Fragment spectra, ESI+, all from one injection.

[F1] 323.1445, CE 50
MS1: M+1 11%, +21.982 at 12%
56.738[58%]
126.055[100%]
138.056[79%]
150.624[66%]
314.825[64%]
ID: Tentatively 3-O-(N-acetyl-glucosaminyl)-threonine, CC(=O)NC1C(OC(C)C(N)C(=O)O)OC(CO)C(O)C1O (C12H22N2O8, [M+H]+). Some main peaks are unassigned, so the spectrum may be mixed. RT = 10.5 min

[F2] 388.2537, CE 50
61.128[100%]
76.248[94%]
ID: Ion formula probably C16H38NO9+. A better scan would help confirm this. Some main peaks are unassigned, so the spectrum may be mixed. The spectrum may be mixed. RT = 10.5 min

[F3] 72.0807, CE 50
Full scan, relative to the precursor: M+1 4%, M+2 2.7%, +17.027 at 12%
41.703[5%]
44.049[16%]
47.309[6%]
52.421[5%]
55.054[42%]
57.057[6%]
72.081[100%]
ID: Ion C4H10N+, likely [M+H]+ of C4H9N; structure open. Estimated probability 0.91. RT = 10.6 min.
Chance of each structure: 0.21 Pyrrolidine, C1CCNC1 as [M+H]+; 0.05 1-amino-2-methylpropan-2-ol, CC(C)(O)CN as [M+H-H2O]+; 0.74 something else
Fragment ions: m/z 72.081 C4H10N+ (precursor); m/z 55.054 C4H7+ loss of NH3; m/z 44.049 C2H6N+ loss of C2H4

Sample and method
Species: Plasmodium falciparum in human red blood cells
Mass spectrometer: Thermo Orbitrap Exploris 240
Dose: 41 µM
Strain: PfD7-GFP
Time: 12 h
Material: red blood cells
Health: infected
This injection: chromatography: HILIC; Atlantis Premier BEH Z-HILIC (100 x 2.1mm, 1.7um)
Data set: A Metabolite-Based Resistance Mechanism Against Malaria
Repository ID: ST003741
